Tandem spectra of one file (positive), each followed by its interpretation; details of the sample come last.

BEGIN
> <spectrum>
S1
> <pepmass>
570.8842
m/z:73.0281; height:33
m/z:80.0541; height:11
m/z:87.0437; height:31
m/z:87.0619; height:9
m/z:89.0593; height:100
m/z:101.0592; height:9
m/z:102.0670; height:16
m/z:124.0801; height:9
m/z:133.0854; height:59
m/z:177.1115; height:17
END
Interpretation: Fragments with one fitting formula: 133.0854 C6H13O3+, 101.0592 C5H9O2+, 89.0593 C4H9O2+, 87.0437 C4H7O2+, 73.0281 C3H5O2+. It comes off at 32.9 min.

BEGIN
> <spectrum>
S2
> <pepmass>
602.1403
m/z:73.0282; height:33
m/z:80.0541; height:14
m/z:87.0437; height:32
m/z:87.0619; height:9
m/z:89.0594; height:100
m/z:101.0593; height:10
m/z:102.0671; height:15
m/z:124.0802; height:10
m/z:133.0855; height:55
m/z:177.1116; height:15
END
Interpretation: Fragments with one fitting formula: 133.0855 C6H13O3+, 101.0593 C5H9O2+, 89.0594 C4H9O2+, 87.0437 C4H7O2+, 73.0282 C3H5O2+. Candidate ion formulas, none certain: C33H25NNaO9+, score 0.10. It comes off at 32.9 min.

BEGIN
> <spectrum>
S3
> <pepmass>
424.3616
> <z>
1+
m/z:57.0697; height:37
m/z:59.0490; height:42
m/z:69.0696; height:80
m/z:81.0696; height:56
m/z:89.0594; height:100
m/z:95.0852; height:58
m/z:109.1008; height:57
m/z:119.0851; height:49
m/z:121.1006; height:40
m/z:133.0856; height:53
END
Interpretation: Likely Laureth-5, CCCCCCCCCCCCOCCOCCOCCOCCOCCO or a close isomer (C22H46O6, [M+NH4]+). It comes off at 32.9 min.
Candidates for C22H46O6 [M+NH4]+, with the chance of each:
Laureth-5, CCCCCCCCCCCCOCCOCCOCCOCCOCCO (0.26)
CCCCCCC(C)CCCCOCCOCCOCCOCCOCCO (0.03)
CCCCCCCCC(C)CCOCCOCCOCCOCCOCCO (0.03)
not listed (0.68)
Fragment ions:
121.1006 = C9H13+
119.0851 = C9H11+
109.1008 = C8H13+
95.0852 = C7H11+
81.0696 = C6H9+
69.0696 = C5H9+
59.0490 = C3H7O+
57.0697 = C4H9+

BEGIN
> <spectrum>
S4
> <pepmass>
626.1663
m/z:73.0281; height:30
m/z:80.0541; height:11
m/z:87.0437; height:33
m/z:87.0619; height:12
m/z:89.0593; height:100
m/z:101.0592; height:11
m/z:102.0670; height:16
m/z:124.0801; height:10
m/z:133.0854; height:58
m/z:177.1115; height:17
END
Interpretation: Fragments with one fitting formula: 133.0854 C6H13O3+, 101.0592 C5H9O2+, 89.0593 C4H9O2+, 87.0437 C4H7O2+, 73.0281 C3H5O2+. Candidate ion formulas, none certain: C31H32NO11S+, score 0.45. It comes off at 32.9 min.

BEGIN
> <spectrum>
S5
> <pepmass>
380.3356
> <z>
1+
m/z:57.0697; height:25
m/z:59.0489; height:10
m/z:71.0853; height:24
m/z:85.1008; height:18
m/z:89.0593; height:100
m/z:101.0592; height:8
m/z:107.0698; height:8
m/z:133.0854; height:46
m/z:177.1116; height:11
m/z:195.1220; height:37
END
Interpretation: Likely 3,6,9,12-Tetraoxatetracosan-1-ol, CCCCCCCCCCCCOCCOCCOCCOCCO or a close isomer (C20H42O5, [M+NH4]+). Class: Organooxygen compounds. It comes off at 32.9 min.
Candidates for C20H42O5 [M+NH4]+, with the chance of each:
3,6,9,12-Tetraoxatetracosan-1-ol, CCCCCCCCCCCCOCCOCCOCCOCCO (0.79)
2-[2-[2-[2-(5-methylundecoxy)ethoxy]ethoxy]ethoxy]ethanol, CCCCCCC(C)CCCCOCCOCCOCCOCCO (0.05)
not listed (0.16)
Fragment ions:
195.1220 = C8H19O5+
107.0698 = C4H11O3+
101.0592 = C5H9O2+
85.1008 = C6H13+
71.0853 = C5H11+
59.0489 = C3H7O+
57.0697 = C4H9+

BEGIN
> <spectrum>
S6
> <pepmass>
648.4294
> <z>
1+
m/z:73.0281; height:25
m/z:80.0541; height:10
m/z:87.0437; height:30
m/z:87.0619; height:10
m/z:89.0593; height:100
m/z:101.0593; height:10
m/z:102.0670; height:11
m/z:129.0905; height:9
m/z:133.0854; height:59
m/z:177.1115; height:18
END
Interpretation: Best ion formula, uncertain: C33H62NO11+. The call may need more than this one scan. It comes off at 32.9 min.
Fragment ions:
177.1115 = C8H17O4+
133.0854 = C6H13O3+
129.0905 = C7H13O2+
101.0593 = C5H9O2+
89.0593 = C4H9O2+
87.0437 = C4H7O2+
73.0281 = C3H5O2+

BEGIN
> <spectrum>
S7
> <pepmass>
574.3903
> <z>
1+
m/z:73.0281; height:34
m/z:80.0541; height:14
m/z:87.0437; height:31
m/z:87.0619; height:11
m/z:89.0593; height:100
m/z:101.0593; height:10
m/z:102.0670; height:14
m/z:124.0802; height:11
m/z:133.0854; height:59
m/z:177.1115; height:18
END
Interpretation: Fragments with one fitting formula: 133.0854 C6H13O3+, 101.0593 C5H9O2+, 89.0593 C4H9O2+, 87.0437 C4H7O2+, 73.0281 C3H5O2+. Candidate ion formulas, none certain: C28H57NNaO9+, score 0.12. It comes off at 32.9 min.

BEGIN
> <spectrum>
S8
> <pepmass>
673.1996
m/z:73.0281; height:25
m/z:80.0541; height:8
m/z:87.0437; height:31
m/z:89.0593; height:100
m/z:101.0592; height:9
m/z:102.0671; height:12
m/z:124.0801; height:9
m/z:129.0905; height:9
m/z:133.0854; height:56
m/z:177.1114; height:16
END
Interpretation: Fragments with one fitting formula: 133.0854 C6H13O3+, 129.0905 C7H13O2+, 101.0592 C5H9O2+, 89.0593 C4H9O2+, 87.0437 C4H7O2+, 73.0281 C3H5O2+. Candidate ion formulas, none certain: C22H41O23+, score 0.23. It comes off at 33.0 min.

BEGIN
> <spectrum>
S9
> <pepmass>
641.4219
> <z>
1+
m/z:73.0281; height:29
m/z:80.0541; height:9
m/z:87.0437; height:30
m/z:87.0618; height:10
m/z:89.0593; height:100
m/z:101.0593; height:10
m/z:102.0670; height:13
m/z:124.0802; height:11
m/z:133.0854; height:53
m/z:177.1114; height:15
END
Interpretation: Fragments with one fitting formula: 133.0854 C6H13O3+, 101.0593 C5H9O2+, 89.0593 C4H9O2+, 87.0437 C4H7O2+, 73.0281 C3H5O2+. Candidate ion formulas, none certain: C35H61O10+, score 0.14. It comes off at 33.0 min.

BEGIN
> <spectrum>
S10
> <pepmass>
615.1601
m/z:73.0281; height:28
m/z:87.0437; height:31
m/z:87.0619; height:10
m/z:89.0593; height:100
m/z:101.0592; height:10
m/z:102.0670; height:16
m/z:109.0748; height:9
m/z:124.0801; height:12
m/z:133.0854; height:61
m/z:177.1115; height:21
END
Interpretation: Fragments with one fitting formula: 133.0854 C6H13O3+, 101.0592 C5H9O2+, 89.0593 C4H9O2+, 87.0437 C4H7O2+, 73.0281 C3H5O2+. Candidate ion formulas, none certain: C35H28NaO9+, score 0.17. It comes off at 33.1 min.

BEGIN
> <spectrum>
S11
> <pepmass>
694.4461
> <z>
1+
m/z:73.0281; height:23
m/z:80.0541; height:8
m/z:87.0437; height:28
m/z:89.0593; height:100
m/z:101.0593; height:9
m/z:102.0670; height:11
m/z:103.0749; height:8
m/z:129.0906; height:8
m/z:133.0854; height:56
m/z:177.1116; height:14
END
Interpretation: Fragments with one fitting formula: 133.0854 C6H13O3+, 129.0906 C7H13O2+, 103.0749 C5H11O2+, 101.0593 C5H9O2+, 89.0593 C4H9O2+, 87.0437 C4H7O2+, 73.0281 C3H5O2+. It comes off at 33.1 min.

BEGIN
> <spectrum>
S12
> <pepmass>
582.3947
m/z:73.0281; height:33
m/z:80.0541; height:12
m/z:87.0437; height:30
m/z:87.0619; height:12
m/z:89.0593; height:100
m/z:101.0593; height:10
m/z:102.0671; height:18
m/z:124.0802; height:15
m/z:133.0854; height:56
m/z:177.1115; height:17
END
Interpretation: Fragments with one fitting formula: 133.0854 C6H13O3+, 101.0593 C5H9O2+, 89.0593 C4H9O2+, 87.0437 C4H7O2+, 73.0281 C3H5O2+. It comes off at 33.1 min.

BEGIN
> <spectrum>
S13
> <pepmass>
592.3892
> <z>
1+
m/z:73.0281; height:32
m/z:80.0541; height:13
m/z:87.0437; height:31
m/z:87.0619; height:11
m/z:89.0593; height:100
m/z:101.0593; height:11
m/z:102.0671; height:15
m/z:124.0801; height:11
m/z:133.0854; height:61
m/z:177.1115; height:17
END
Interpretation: C26H58NO13+; most likely C26H54O13 as [M+NH4]+. No structure assigned. Class: Organooxygen compounds. It comes off at 33.1 min.
Fragment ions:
177.1115 = C8H17O4+
133.0854 = C6H13O3+
101.0593 = C5H9O2+
89.0593 = C4H9O2+
87.0437 = C4H7O2+
73.0281 = C3H5O2+

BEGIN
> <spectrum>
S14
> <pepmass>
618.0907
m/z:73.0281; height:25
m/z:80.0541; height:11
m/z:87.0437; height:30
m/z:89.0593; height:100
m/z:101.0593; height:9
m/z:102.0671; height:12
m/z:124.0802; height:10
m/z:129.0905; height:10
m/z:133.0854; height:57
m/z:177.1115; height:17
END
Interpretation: Candidate ion formulas, none certain: C23H24NO19+, score 0.53. Under C23H24NO19+: fragments: 133.0854 C6H13O3+, 129.0905 C7H13O2+, 101.0593 C5H9O2+, 89.0593 C4H9O2+, 87.0437 C4H7O2+, 73.0281 C3H5O2+. It comes off at 33.1 min.

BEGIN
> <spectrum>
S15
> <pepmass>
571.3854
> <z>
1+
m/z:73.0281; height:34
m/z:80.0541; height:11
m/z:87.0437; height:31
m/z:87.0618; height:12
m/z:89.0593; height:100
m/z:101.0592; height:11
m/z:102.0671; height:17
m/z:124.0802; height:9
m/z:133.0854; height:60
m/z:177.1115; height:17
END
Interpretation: Fragments with one fitting formula: 133.0854 C6H13O3+, 101.0592 C5H9O2+, 89.0593 C4H9O2+, 87.0437 C4H7O2+, 73.0281 C3H5O2+. It comes off at 33.1 min.

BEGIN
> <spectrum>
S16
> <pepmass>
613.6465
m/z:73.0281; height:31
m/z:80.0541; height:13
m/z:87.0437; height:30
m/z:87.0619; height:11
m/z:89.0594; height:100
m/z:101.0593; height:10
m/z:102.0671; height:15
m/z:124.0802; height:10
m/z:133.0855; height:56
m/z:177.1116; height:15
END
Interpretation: Fragments with one fitting formula: 133.0855 C6H13O3+, 101.0593 C5H9O2+, 89.0594 C4H9O2+, 87.0437 C4H7O2+, 73.0281 C3H5O2+. It comes off at 33.1 min.

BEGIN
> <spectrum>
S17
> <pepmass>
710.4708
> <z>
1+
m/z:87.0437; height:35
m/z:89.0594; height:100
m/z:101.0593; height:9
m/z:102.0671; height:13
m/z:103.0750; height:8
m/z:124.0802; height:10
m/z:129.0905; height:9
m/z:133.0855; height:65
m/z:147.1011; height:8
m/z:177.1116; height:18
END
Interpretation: Fragments with one fitting formula: 147.1011 C7H15O3+, 133.0855 C6H13O3+, 129.0905 C7H13O2+, 103.0750 C5H11O2+, 101.0593 C5H9O2+, 89.0594 C4H9O2+, 87.0437 C4H7O2+. It comes off at 33.2 min.

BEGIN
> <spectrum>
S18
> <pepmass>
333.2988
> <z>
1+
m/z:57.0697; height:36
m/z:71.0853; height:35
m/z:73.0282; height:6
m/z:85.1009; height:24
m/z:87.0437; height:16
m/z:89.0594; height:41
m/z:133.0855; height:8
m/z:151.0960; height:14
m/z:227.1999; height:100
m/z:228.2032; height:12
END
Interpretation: The ion is C19H41O4+. Class: Organooxygen compounds. It comes off at 33.2 min.
Fragment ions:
151.0960 = C6H15O4+
87.0437 = C4H7O2+
85.1009 = C6H13+
73.0282 = C3H5O2+
71.0853 = C5H11+
57.0697 = C4H9+

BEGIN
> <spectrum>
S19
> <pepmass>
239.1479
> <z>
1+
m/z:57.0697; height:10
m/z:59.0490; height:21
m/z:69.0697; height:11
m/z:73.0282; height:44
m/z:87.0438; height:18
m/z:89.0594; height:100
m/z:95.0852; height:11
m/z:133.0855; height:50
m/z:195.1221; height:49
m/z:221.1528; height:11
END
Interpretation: [M+H]+ of C10H22O6; a weak lead is pentaethylene glycol, OCCOCCOCCOCCOCCO or something close to it. It comes off at 33.2 min.
Candidates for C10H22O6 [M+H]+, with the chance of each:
pentaethylene glycol, OCCOCCOCCOCCOCCO (0.42)
not listed (0.58)
Fragment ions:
195.1221 = C8H19O5+ (C2H4O lost)
133.0855 = C6H13O3+
95.0852 = C7H11+
89.0594 = C4H9O2+
87.0438 = C4H7O2+
73.0282 = C3H5O2+
69.0697 = C5H9+
59.0490 = C3H7O+
57.0697 = C4H9+

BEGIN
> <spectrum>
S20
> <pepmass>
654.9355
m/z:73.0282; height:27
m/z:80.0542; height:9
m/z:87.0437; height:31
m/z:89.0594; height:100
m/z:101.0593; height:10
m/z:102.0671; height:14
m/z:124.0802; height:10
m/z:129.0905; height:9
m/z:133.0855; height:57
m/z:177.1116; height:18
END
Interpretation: Fragments with one fitting formula: 133.0855 C6H13O3+, 129.0905 C7H13O2+, 101.0593 C5H9O2+, 89.0594 C4H9O2+, 87.0437 C4H7O2+, 73.0282 C3H5O2+. It comes off at 33.2 min.

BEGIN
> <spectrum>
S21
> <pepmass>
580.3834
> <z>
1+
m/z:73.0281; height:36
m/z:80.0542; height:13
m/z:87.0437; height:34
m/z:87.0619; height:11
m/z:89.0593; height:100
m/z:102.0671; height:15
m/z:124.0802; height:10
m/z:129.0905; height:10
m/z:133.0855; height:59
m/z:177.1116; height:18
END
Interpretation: Fragments with one fitting formula: 133.0855 C6H13O3+, 129.0905 C7H13O2+, 89.0593 C4H9O2+, 87.0437 C4H7O2+, 73.0281 C3H5O2+. It comes off at 33.3 min.

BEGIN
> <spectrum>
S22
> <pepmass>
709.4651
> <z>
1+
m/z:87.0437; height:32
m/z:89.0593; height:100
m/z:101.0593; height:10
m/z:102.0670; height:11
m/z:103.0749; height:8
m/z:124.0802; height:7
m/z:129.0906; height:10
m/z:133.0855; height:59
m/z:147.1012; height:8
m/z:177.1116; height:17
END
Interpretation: Fragments with one fitting formula: 147.1012 C7H15O3+, 133.0855 C6H13O3+, 129.0906 C7H13O2+, 103.0749 C5H11O2+, 101.0593 C5H9O2+, 89.0593 C4H9O2+, 87.0437 C4H7O2+. It comes off at 33.3 min.

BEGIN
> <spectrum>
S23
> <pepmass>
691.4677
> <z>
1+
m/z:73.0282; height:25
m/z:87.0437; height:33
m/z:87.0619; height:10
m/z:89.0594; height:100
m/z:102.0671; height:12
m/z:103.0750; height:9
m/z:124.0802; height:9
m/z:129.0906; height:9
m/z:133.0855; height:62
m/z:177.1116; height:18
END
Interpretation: Fragments with one fitting formula: 133.0855 C6H13O3+, 129.0906 C7H13O2+, 103.0750 C5H11O2+, 89.0594 C4H9O2+, 87.0437 C4H7O2+, 73.0282 C3H5O2+. It comes off at 33.3 min.

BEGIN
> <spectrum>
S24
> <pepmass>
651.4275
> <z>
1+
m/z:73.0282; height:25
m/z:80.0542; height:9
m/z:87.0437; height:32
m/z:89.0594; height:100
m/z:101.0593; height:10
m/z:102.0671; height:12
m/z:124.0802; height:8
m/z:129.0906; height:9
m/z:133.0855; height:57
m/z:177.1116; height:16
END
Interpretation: Fragments with one fitting formula: 133.0855 C6H13O3+, 129.0906 C7H13O2+, 101.0593 C5H9O2+, 89.0594 C4H9O2+, 87.0437 C4H7O2+, 73.0282 C3H5O2+. It comes off at 33.3 min.

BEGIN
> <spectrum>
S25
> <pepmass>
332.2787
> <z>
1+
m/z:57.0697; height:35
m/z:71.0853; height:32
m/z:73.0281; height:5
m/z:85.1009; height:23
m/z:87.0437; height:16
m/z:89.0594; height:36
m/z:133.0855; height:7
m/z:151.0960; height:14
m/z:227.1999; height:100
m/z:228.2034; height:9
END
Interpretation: Best ion formula, uncertain: C18H38NO4+. It comes off at 33.3 min.
Fragment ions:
227.1999 = C14H27O2+
151.0960 = C6H15O4+
87.0437 = C4H7O2+
85.1009 = C6H13+
73.0281 = C3H5O2+
71.0853 = C5H11+
57.0697 = C4H9+

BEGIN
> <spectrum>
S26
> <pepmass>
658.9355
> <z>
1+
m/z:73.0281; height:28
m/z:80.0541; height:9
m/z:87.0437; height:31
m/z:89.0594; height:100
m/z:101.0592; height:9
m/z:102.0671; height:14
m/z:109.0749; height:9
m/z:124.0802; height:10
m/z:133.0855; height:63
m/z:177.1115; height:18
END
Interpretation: Fragments with one fitting formula: 133.0855 C6H13O3+, 101.0592 C5H9O2+, 89.0594 C4H9O2+, 87.0437 C4H7O2+, 73.0281 C3H5O2+. It comes off at 33.3 min.

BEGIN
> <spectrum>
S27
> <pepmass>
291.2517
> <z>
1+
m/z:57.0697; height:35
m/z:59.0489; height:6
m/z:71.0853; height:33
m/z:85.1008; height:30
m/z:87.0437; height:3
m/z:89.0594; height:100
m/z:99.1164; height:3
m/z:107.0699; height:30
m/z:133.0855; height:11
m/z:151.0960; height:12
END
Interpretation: [M+H]+ of C16H34O4; a weak lead is 2-[2-(2-decoxyethoxy)ethoxy]ethanol, CCCCCCCCCCOCCOCCOCCO or something close to it. Class: Organooxygen compounds. It comes off at 33.3 min.
Candidates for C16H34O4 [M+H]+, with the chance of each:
2-[2-(2-decoxyethoxy)ethoxy]ethanol, CCCCCCCCCCOCCOCCOCCO (0.55)
2-[2-(2-decan-2-yloxyethoxy)ethoxy]ethanol, CCCCCCCCC(C)OCCOCCOCCO (0.04)
not listed (0.41)
Fragment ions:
151.0960 = C6H15O4+
107.0699 = C4H11O3+
85.1008 = C6H13+
71.0853 = C5H11+
59.0489 = C3H7O+
57.0697 = C4H9+

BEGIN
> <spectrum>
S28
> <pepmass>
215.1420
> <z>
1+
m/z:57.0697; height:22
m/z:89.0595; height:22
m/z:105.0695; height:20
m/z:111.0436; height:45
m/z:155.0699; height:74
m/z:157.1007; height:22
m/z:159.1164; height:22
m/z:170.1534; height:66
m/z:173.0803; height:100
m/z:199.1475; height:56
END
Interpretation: The ion is C15H19O+. This ion alone may not settle the call. Some main peaks are unassigned, so the spectrum may be mixed. It comes off at 33.3 min.

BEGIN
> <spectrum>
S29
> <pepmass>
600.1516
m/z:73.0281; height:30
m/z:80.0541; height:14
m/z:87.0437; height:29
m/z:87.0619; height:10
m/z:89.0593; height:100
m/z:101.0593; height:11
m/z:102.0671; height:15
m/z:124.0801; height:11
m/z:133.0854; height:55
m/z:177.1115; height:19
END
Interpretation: Fragments with one fitting formula: 133.0854 C6H13O3+, 101.0593 C5H9O2+, 89.0593 C4H9O2+, 87.0437 C4H7O2+, 73.0281 C3H5O2+. Candidate ion formulas, none certain: C29H30NO11S+, score 0.11. It comes off at 33.4 min.

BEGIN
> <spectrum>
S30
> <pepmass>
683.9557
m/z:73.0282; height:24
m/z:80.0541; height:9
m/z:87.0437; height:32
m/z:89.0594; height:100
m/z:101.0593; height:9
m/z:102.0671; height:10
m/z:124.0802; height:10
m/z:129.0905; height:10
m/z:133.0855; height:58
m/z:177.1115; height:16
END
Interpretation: Fragments with one fitting formula: 133.0855 C6H13O3+, 129.0905 C7H13O2+, 101.0593 C5H9O2+, 89.0594 C4H9O2+, 87.0437 C4H7O2+, 73.0282 C3H5O2+. It comes off at 33.4 min.

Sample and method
Source: Archangium primigenium
MS platform: Orbitrap Fusion
Sample: method: Orbitrap Fusion
Title: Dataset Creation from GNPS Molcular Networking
